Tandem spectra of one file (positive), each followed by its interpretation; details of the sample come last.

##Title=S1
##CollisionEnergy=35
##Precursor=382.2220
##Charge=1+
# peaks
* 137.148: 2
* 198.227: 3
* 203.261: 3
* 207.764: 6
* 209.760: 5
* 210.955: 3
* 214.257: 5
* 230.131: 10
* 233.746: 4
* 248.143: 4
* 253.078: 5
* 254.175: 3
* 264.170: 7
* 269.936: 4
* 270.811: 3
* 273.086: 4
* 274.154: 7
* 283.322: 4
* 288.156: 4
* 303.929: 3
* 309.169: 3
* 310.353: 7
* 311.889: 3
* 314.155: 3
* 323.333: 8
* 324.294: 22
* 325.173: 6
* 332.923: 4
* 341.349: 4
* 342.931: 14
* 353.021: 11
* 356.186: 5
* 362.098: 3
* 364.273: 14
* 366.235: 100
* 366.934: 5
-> Ion formula probably C20H32NO6+. A better scan would help confirm this. Some main peaks are unassigned, so the spectrum may be mixed. tR 96.5 min.

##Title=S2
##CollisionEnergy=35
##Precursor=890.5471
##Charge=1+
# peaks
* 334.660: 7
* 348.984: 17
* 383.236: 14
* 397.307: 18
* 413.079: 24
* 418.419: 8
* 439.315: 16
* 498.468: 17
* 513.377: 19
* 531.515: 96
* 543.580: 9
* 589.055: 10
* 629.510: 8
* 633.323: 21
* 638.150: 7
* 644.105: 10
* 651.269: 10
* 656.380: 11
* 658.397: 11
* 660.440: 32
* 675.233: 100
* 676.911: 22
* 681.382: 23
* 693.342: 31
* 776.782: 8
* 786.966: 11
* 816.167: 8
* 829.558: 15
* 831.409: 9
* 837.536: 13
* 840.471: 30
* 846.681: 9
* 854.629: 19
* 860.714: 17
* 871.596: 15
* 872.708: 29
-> Fragments: 531.515 C36H67O2+, 513.377 C29H53O7+, 498.468 C34H60NO+. Ion formula probably C45H80NO16+. Some main peaks are unassigned, so the spectrum may be mixed. tR 96.8 min.

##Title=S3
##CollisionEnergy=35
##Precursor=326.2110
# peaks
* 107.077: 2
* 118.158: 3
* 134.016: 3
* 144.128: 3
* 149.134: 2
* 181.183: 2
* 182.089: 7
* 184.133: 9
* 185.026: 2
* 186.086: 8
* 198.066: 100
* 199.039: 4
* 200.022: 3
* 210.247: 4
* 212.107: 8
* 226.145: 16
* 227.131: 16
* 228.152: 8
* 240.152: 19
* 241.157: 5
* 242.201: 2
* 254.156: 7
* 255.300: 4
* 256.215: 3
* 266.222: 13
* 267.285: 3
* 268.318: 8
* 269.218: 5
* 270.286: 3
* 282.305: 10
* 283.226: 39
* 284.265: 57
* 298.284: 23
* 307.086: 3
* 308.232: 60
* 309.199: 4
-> Peaks explained: 212.107 C14H14NO+, 184.133 C10H18NO2+. Ion formula probably C21H28NO2+. Some main peaks are unassigned, so the spectrum may be mixed. tR 96.8 min.

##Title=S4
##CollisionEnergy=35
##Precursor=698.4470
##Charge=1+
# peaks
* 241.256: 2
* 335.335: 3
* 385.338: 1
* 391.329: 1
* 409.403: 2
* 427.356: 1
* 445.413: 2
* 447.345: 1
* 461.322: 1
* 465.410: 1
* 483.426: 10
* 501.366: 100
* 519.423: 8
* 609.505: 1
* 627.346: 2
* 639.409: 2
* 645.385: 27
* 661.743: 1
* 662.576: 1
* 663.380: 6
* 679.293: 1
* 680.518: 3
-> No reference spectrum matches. Candidate ion formulas, none certain: C37H64NO11+, score 0.64. If right, neutral C37H60O11, [M+NH4]+. tR 96.9 min.

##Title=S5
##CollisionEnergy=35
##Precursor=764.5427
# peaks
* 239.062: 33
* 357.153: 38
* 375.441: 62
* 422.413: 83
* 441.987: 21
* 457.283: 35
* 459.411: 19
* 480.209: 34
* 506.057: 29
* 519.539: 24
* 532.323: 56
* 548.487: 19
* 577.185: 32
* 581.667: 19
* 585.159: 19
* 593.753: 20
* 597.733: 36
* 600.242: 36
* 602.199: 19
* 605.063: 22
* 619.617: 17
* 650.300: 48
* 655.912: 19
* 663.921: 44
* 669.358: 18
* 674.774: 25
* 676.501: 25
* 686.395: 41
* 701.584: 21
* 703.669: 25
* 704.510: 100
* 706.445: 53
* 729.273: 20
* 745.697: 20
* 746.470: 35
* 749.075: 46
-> Ion formula probably C40H79NO10P+. Some main peaks are unassigned, so the spectrum may be mixed. tR 97.0 min.

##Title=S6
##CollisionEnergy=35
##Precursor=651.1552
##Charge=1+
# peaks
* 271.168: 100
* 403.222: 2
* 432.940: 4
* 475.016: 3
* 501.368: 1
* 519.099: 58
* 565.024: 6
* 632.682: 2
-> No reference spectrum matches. Candidate ion formulas, none certain: C21H37N2O17P2+, score 0.19. tR 97.1 min.

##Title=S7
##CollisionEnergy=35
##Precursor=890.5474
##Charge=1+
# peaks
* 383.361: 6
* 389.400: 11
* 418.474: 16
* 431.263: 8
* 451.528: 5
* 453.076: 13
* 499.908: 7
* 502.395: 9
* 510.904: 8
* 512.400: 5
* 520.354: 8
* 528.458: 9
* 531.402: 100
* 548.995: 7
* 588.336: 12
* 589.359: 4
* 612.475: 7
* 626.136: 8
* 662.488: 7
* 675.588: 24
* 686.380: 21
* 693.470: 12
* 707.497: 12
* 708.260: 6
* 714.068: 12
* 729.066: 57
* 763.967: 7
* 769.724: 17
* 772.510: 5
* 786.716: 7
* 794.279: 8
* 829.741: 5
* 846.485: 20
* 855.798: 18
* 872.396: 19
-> Peaks explained: 846.485 C42H72NO16+, 588.336 C29H50NO11+. Ion formula probably C45H80NO16+. tR 97.4 min.

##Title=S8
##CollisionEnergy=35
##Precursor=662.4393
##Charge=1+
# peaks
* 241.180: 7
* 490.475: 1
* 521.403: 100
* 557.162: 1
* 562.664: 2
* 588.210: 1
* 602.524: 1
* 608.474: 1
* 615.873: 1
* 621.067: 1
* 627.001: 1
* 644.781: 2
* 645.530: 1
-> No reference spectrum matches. Candidate ion formulas, none certain: C34H65NO9P+, score 0.58. tR 97.4 min.

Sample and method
Listed for the study as a whole: Petroselinum crispum, blank sample
Mass spectrometer: LTQ-FT (Thermo Fisher Scientific)
Sample metadata: cultivar: Paramount; tissue: shoot; organism: Petroselinum crispum; treatment: greenhouse grown
Title: LC-MS analysis of parsley
